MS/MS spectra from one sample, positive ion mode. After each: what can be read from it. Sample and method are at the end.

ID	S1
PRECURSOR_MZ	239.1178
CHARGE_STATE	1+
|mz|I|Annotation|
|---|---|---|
|239.1181|1.00|precursor|
|146.0604|0.38|C9H8NO+|
|147.0684|0.25|C9H9NO+•|
|123.0807|0.19||
|211.1229|0.13|C14H15N2+|
|89.0599|0.12||
|198.0918|0.09|C13H12NO+|
|160.0755|0.07|C10H10NO+|
|118.0653|0.06|C8H8N+|
|133.0863|0.06||
|224.0948|0.05|C14H12N2O+•|
|100.1121|0.05||
|163.1120|0.04||
|225.1032|0.03|C14H13N2O+|
|193.1219|0.03||
|167.1550|0.03||
|59.0498|0.03|C3H7O+|
|121.1015|0.03||
Call: Likely formula C15H14N2O ([M+H]+, ion C15H15N2O+). This scan alone may not settle the call. (p = 0.80). RT 7.9 min.
Possible structures for C15H14N2O [M+H]+ (probability): 1-methyl-3-(pyridin-4-ylmethyl)-3H-indol-2-one, CN1C(=O)C(Cc2ccncc2)c2ccccc21 0.08 | 1-methyl-3-(pyridin-3-ylmethyl)-3H-indol-2-one, CN1C(=O)C(Cc2cccnc2)c2ccccc21 0.03 | other 0.89

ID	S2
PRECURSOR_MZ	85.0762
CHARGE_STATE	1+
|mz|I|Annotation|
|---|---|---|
|85.0763|1.00|precursor|
|68.0498|0.23|C4H6N+|
|53.9005|0.05||
Call: Likely formula C4H8N2 ([M+H]+, ion C4H9N2+). This scan alone may not settle the call. (p = 0.80). RT 7.9 min.

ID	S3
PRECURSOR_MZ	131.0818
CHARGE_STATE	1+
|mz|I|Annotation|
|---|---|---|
|85.0763|1.00|C4H9N2+|
|72.0811|0.19|C4H10N+|
|59.0609|0.11|C2H7N2+|
|74.0967|0.09||
|85.0398|0.09|C3H5N2O+|
|60.0449|0.09|C2H6NO+|
|88.1121|0.08||
|88.0758|0.07|C4H10NO+|
|70.0654|0.07|C4H8N+|
|121.9661|0.07||
|87.0916|0.05|C4H11N2+|
|71.0606|0.05|C3H7N2+|
|57.0704|0.05|C4H9+|
|71.0493|0.04||
|55.0551|0.04||
|62.9296|0.04||
|65.0159|0.03||
|50.0236|0.03||
Call: Likely formula C5H10N2O2 ([M+H]+, ion C5H11N2O2+). Likely class: Carboxylic acids and derivatives. (p = 0.82). RT 7.9 min.
Possible structures for C5H10N2O2 [M+H]+ (probability): O=C(O)C1CCCNN1 0.20 | 1-amino-l-proline, NN1CCCC1C(=O)O 0.06 | piperazine-2-carboxylic acid, O=C(O)C1CNCCN1 0.05 | other 0.69

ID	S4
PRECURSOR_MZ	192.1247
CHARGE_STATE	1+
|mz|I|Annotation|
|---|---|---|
|107.9671|1.00||
|192.1241|0.71|precursor|
|149.0826|0.58|C7H9N4+|
|151.0981|0.29|C7H11N4+|
|150.1032|0.17|C8H12N3+|
|110.0714|0.16|C5H8N3+|
|125.0829|0.15|C5H9N4+|
|109.0763|0.14|C6H9N2+|
|124.0870|0.12|C6H10N3+|
|108.0555|0.12|C5H6N3+|
|126.0665|0.10||
|112.0874|0.10|C5H10N3+|
|175.0988|0.08|C9H11N4+|
|119.0494|0.07||
|83.0606|0.07|C4H7N2+|
|134.0712|0.06|C7H8N3+|
|68.0501|0.06|C4H6N+|
|85.0756|0.06|C4H9N2+|
Call: Ion formula C9H14N5+; adduct and structure open. (p = 0.98). RT 7.9 min.

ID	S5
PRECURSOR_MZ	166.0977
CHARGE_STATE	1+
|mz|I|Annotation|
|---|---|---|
|124.0874|1.00|C6H10N3+|
|125.0825|0.49||
|166.0978|0.41|precursor|
|83.0608|0.16|C4H7N2+|
|148.0865|0.13|C8H10N3+|
|83.0242|0.12|C3H3N2O+|
|125.0715|0.08|C6H9N2O+|
|59.0608|0.07|C2H7N2+|
|109.0764|0.07|C6H9N2+|
|80.9480|0.06||
|122.0716|0.06|C6H8N3+|
|107.0607|0.06|C6H7N2+|
|123.0920|0.06||
|124.0510|0.05|C5H6N3O+|
|148.0764|0.03||
|56.0501|0.03||
|97.0757|0.03||
|70.0655|0.03||
Call: Likely formula C8H11N3O ([M+H]+, ion C8H12N3O+). (p = 0.88). RT 8.0 min.
Possible structures for C8H11N3O [M+H]+ (probability): N-(2,5-dimethylpyrimidin-4-yl)acetamide, CC(=O)Nc1nc(C)ncc1C (in silico) 0.09 | CC(=O)Nc1cnc(C)nc1C (in silico) 0.04 | CC(=O)Nc1nc(C)cnc1C (in silico) 0.04 | other 0.83

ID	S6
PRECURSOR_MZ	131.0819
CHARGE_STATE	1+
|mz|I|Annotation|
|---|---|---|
|85.0762|1.00|C4H9N2+|
|72.0811|0.24|C4H10N+|
|59.0608|0.12|C2H7N2+|
|74.0967|0.12||
|121.9665|0.11||
|70.0654|0.10|C4H8N+|
|60.0448|0.08|C2H6NO+|
|113.1075|0.08||
|88.0759|0.07|C4H10NO+|
|62.9293|0.06||
|85.0397|0.06|C3H5N2O+|
|113.0711|0.05|C5H9N2O+|
|88.1120|0.05||
|115.9646|0.05||
|95.1283|0.04||
|60.0644|0.04||
|57.8965|0.04||
|60.0237|0.03||
Call: Likely formula C5H10N2O2 ([M+H]+, ion C5H11N2O2+). (p = 0.82). RT 8.0 min.
Possible structures for C5H10N2O2 [M+H]+ (probability): O=C(O)C1CCCNN1 0.20 | 1-amino-l-proline, NN1CCCC1C(=O)O 0.06 | piperazine-2-carboxylic acid, O=C(O)C1CNCCN1 0.05 | other 0.69

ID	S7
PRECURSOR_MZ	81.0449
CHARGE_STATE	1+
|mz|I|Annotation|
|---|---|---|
|54.0344|1.00|C3H4N+|
|81.0450|0.51|precursor|
|53.9981|0.03||
Call: Likely formula C4H4N2 ([M+H]+, ion C4H5N2+). This scan alone may not settle the call. (p = 0.89). RT 8.0 min.
Possible structures for C4H4N2 [M+H]+ (probability): Pyrimidine, c1cncnc1 0.30 | Pyrazine, c1cnccn1 0.28 | Pyridazine, c1ccnnc1 0.11 | other 0.31

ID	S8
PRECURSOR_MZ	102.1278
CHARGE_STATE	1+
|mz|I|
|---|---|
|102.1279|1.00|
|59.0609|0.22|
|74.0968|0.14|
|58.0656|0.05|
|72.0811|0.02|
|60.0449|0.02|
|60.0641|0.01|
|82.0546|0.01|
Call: Ion formula C6H16N+; adduct and structure open. RT 8.0 min.

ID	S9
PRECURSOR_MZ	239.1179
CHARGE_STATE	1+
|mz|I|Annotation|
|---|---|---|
|239.1180|1.00|precursor|
|146.0602|0.34|C9H8NO+|
|147.0681|0.28|C9H9NO+•|
|123.0805|0.14||
|89.0598|0.12||
|198.0911|0.09|C13H12NO+|
|211.1237|0.07|C14H15N2+|
|160.0754|0.05|C10H10NO+|
|118.0652|0.04|C8H8N+|
|133.0862|0.04||
|121.1007|0.04||
|100.1122|0.04||
|167.1539|0.03||
|90.9771|0.03||
|163.1123|0.03||
|224.0938|0.03||
|101.0598|0.02||
|80.0499|0.02|C5H6N+|
Call: Likely formula C15H14N2O ([M+H]+, ion C15H15N2O+). This scan alone may not settle the call. (p = 0.80). RT 8.0 min.
Possible structures for C15H14N2O [M+H]+ (probability): 1-methyl-3-(pyridin-4-ylmethyl)-3H-indol-2-one, CN1C(=O)C(Cc2ccncc2)c2ccccc21 0.08 | 1-methyl-3-(pyridin-3-ylmethyl)-3H-indol-2-one, CN1C(=O)C(Cc2cccnc2)c2ccccc21 0.03 | other 0.89

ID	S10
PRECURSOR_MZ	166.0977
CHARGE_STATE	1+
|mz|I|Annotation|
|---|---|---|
|124.0873|1.00|C6H10N3+|
|125.0825|0.40||
|166.0977|0.31|precursor|
|148.0873|0.10|C8H10N3+|
|83.0241|0.08|C3H3N2O+|
|150.1026|0.08||
|125.0715|0.08|C6H9N2O+|
|83.0606|0.07|C4H7N2+|
|80.9481|0.07||
|81.0449|0.06|C4H5N2+|
|149.0821|0.06||
|125.0906|0.06||
|124.0509|0.05|C5H6N3O+|
|109.0764|0.05|C6H9N2+|
|59.0609|0.05|C2H7N2+|
|122.0714|0.04|C6H8N3+|
|123.0919|0.04||
|70.0657|0.04||
Call: Likely formula C8H11N3O ([M+H]+, ion C8H12N3O+). (p = 0.88). RT 8.0 min.
Possible structures for C8H11N3O [M+H]+ (probability): N-(2,5-dimethylpyrimidin-4-yl)acetamide, CC(=O)Nc1nc(C)ncc1C (in silico) 0.09 | CC(=O)Nc1cnc(C)nc1C (in silico) 0.04 | CC(=O)Nc1nc(C)cnc1C (in silico) 0.04 | other 0.83

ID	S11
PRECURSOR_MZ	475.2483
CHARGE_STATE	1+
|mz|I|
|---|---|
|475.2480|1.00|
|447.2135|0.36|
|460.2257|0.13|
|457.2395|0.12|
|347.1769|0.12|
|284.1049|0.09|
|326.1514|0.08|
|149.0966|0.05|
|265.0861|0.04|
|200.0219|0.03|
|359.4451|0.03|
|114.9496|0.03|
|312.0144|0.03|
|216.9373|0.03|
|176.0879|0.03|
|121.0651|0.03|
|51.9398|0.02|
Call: Mass differences fit H2O to 457.2395. Small ions: 149.0966 C10H13O+, 121.0651 C8H9O+. Formula: undetermined. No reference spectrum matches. RT 8.1 min.

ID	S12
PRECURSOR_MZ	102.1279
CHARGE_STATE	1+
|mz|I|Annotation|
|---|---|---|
|102.1280|1.00|precursor|
|59.0609|0.19||
|74.0967|0.14|C4H12N+|
|58.0657|0.05|C3H8N+|
|72.0811|0.02|C4H10N+|
|60.0448|0.01||
|60.0642|0.01||
Call: Ion formula C6H16N+; adduct and structure open. Likely class: Organonitrogen compounds. (p = 0.97). RT 8.1 min.

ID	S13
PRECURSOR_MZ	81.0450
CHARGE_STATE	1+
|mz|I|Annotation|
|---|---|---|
|54.0344|1.00|C3H4N+|
|81.0450|0.59|precursor|
Call: Likely formula C4H4N2 ([M+H]+, ion C4H5N2+). This scan alone may not settle the call. (p = 0.88). RT 8.1 min.
Possible structures for C4H4N2 [M+H]+ (probability): Pyrimidine, c1cncnc1 0.27 | Pyrazine, c1cnccn1 0.22 | Pyridazine, c1ccnnc1 0.10 | other 0.41

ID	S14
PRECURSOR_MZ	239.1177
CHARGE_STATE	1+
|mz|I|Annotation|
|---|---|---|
|239.1182|1.00|precursor|
|146.0604|0.34|C9H8NO+|
|147.0683|0.28|C9H9NO+•|
|123.0806|0.17||
|89.0597|0.09||
|160.0761|0.08|C10H10NO+|
|198.0919|0.07|C13H12NO+|
|118.0653|0.07|C8H8N+|
|211.1229|0.06|C14H15N2+|
|100.1124|0.06||
|225.1024|0.06|C14H13N2O+|
|224.0950|0.05|C14H12N2O+•|
|94.0653|0.04|C6H8N+|
|109.1013|0.04||
|133.0861|0.04||
|167.1544|0.03||
|80.0495|0.03|C5H6N+|
|225.9945|0.03||
Call: Likely formula C15H14N2O ([M+H]+, ion C15H15N2O+). This scan alone may not settle the call. (p = 0.80). RT 8.1 min.
Possible structures for C15H14N2O [M+H]+ (probability): 1-methyl-3-(pyridin-4-ylmethyl)-3H-indol-2-one, CN1C(=O)C(Cc2ccncc2)c2ccccc21 0.08 | 1-methyl-3-(pyridin-3-ylmethyl)-3H-indol-2-one, CN1C(=O)C(Cc2cccnc2)c2ccccc21 0.03 | other 0.89

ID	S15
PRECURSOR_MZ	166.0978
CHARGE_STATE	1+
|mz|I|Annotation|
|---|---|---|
|124.0873|1.00|C6H10N3+|
|125.0825|0.43||
|166.0977|0.25|precursor|
|83.0605|0.09|C4H7N2+|
|83.0242|0.09|C3H3N2O+|
|148.0872|0.08|C8H10N3+|
|125.0717|0.07|C6H9N2O+|
|59.0608|0.07|C2H7N2+|
|109.0763|0.06|C6H9N2+|
|150.1030|0.05||
|123.0920|0.05||
|56.0501|0.04||
|80.9481|0.03||
|111.0922|0.03||
|124.0502|0.03||
|107.0602|0.03||
|138.1028|0.03||
|111.0528|0.03||
Call: Likely formula C8H11N3O ([M+H]+, ion C8H12N3O+). (p = 0.88). RT 8.1 min.
Possible structures for C8H11N3O [M+H]+ (probability): N-(2,5-dimethylpyrimidin-4-yl)acetamide, CC(=O)Nc1nc(C)ncc1C (in silico) 0.09 | CC(=O)Nc1cnc(C)nc1C (in silico) 0.04 | CC(=O)Nc1nc(C)cnc1C (in silico) 0.04 | other 0.83

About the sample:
Source: Homo sapiens
Mass spectrometer: Q Exactive
Method: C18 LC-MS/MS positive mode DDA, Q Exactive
Treatment: peroxymonosulfate bleaching
Material: tooth crown (enamel and dentin)
Project: phase 3 300 human teeth samples
